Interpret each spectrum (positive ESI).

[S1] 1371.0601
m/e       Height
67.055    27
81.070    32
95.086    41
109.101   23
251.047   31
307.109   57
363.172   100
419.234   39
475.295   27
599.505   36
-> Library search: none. No confident formula. Low-mass fragments fit 109.101 C8H13+, 95.086 C7H11+, 81.070 C6H9+, 67.055 C5H7+. Elutes at 6.6 min.

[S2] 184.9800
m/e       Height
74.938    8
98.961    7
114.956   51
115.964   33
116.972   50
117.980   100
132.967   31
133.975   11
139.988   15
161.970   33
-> Reads as inorganic or metal-containing ion. Elutes at 6.7 min.

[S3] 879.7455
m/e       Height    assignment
55.055    18        C4H7+
67.055    63        C5H7+
69.070    28        C5H9+
81.070    100       C6H9+
83.086    37        C6H11+
93.070    32        C7H9+
95.086    66        C7H11+
107.086   35        C8H11+
109.101   40        C8H13+
121.101   18        C9H13+
-> C55H100NaO6+; most likely C55H100O6 as [M+Na]+. No structure assigned. Likely class: Glycerolipids. Elutes at 6.7 min.

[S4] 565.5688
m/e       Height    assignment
281.295   25        C18H37N2+
282.278   92        C18H36NO+
282.305   5
283.282   6
299.306   18        C18H39N2O+
309.326   26        C20H41N2+
310.310   100       C20H40NO+
311.312   16
327.337   17        C20H43N2O+
565.568   7         precursor
-> [M+H]+ of C36H72N2O2; probably N-[2-(hexadecanoylamino)ethyl]octadecanamide, CCCCCCCCCCCCCCCCCC(=O)NCCNC(=O)CCCCCCCCCCCCCCC or a near isomer. Likely class: Fatty Acyls. Elutes at 6.8 min.
Possible structures for C36H72N2O2 [M+H]+ (probability): N-[2-(hexadecanoylamino)ethyl]octadecanamide, CCCCCCCCCCCCCCCCCC(=O)NCCNC(=O)CCCCCCCCCCCCCCC, p=73% | none of these, p=27%

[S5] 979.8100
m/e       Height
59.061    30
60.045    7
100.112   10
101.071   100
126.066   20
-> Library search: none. No confident formula. Low-mass fragments fit 101.071 C4H9N2O+, 100.112 C6H14N+, 60.045 C2H6NO+, 59.061 C2H7N2+. Elutes at 6.9 min.

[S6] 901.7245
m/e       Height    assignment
67.055    77        C5H7+
69.070    20        C5H9+
79.054    25        C6H7+
81.070    100       C6H9+
93.070    31        C7H9+
95.086    79        C7H11+
107.086   21        C8H11+
109.101   37        C8H13+
121.101   19        C9H13+
621.485   27
-> Tentative composition C57H98NaO6+. Elutes at 7.0 min.

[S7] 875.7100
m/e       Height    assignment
57.070    43        C4H9+
67.055    73        C5H7+
71.086    34        C5H11+
81.070    100       C6H9+
83.086    29        C6H11+
93.070    44        C7H9+
95.086    85        C7H11+
109.101   47        C8H13+
121.101   31        C9H13+
875.709   32        precursor
-> Tentative composition C55H96NaO6+. Elutes at 7.4 min.

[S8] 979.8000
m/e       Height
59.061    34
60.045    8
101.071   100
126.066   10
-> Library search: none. No confident formula. Low-mass fragments fit 101.071 C4H9N2O+, 60.045 C2H6NO+, 59.061 C2H7N2+. Elutes at 7.4 min.

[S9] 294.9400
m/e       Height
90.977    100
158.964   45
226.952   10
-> Reads as inorganic or metal-containing ion. Elutes at 7.5 min.

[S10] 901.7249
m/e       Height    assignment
67.055    81        C5H7+
69.070    33        C5H9+
79.054    32        C6H7+
81.070    100       C6H9+
83.086    30        C6H11+
93.070    47        C7H9+
95.086    90        C7H11+
109.101   36        C8H13+
121.101   42        C9H13+
135.117   27        C10H15+
-> Tentative composition C57H98NaO6+. Elutes at 7.7 min.

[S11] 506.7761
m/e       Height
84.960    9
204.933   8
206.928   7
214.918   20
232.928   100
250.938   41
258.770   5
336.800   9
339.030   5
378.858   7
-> Reads as inorganic or metal-containing ion. Elutes at 7.8 min.

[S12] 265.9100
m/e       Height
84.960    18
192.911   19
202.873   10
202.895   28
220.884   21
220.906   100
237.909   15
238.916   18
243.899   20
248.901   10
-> Reads as inorganic or metal-containing ion. Elutes at 7.9 min.

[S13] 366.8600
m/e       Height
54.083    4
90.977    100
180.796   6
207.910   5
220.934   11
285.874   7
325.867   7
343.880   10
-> Reads as inorganic or metal-containing ion. Elutes at 8.1 min.

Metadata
Organism or sample type: Rattus norvegicus
MS platform: Q Exactive
Material: feces
Dataset: ONR RatStudy
